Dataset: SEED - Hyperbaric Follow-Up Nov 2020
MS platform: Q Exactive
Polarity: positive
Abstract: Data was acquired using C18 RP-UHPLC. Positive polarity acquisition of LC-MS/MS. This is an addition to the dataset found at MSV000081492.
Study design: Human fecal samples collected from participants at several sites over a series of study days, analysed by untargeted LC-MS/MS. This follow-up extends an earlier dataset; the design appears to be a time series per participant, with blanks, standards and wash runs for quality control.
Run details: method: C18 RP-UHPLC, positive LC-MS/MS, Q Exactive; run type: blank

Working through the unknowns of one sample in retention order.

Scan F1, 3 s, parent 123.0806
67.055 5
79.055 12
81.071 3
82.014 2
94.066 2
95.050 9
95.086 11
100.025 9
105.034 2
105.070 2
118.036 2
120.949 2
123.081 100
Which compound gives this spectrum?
Ion C8H11O+, likely [M+H]+ of C8H10O; structure open.
Annotated peaks: 67.055 C5H7+ loss of C3H4O; 79.055 C6H7+ loss of C2H4O; 81.071 C6H9+ loss of C2H2O; 95.050 C6H7O+ loss of C2H4; 95.086 C7H11+ loss of CO; 105.070 C8H9+ loss of H2O; 123.081 C8H11O+ precursor

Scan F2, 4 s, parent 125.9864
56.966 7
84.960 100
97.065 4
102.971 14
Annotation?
Reads as calcium adduct ion (CaC3H4NO2+).

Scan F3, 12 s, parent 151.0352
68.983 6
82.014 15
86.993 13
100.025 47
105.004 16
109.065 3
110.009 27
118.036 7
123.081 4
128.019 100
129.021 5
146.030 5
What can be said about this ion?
Reads as magnesium adduct ion (MgC5H7N2O2+).

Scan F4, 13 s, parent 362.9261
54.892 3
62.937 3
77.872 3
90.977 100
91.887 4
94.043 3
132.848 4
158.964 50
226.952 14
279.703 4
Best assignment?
Reads as salt cluster ion (C5H5O10Na6+).

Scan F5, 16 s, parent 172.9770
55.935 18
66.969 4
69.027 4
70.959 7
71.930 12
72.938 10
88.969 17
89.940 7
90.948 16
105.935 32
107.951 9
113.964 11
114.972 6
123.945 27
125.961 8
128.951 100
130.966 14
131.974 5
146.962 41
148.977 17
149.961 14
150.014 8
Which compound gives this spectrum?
Reads as inorganic or metal-containing ion.

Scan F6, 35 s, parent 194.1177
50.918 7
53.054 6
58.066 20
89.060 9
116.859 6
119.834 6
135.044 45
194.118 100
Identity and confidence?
Ion formula probably C11H16NO2+.
Annotated peaks: 58.066 C3H8N+; 135.044 C8H7O2+ loss of C3H9N; 194.118 C11H16NO2+ precursor
Possible structures for C11H16NO2 [M]+ (probability): (3-carboxyphenyl)methyl-trimethylazanium, C[N+](C)(C)Cc1cccc(C(=O)O)c1 0.47; (4-carboxyphenyl)methyl-trimethylazanium, C[N+](C)(C)Cc1ccc(C(=O)O)cc1 0.05; something else 0.48

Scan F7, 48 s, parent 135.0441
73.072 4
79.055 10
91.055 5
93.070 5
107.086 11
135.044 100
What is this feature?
Ion C8H7O2+, likely [M+H]+ of C8H6O2; structure open.

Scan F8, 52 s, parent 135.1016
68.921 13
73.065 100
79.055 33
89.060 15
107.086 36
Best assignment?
[M+H]+ of C6H14O3, probably 2-(2-Ethoxyethoxy)ethanol, CCOCCOCCO. Class: Organooxygen compounds.
Annotated peaks: 73.065 C4H9O+ (piece *CCOCC); 89.060 C4H9O2+ loss of C2H6O
Possible structures for C6H14O3 [M+H]+ (probability): 2-(2-Ethoxyethoxy)ethanol, CCOCCOCCO 0.76; something else 0.24
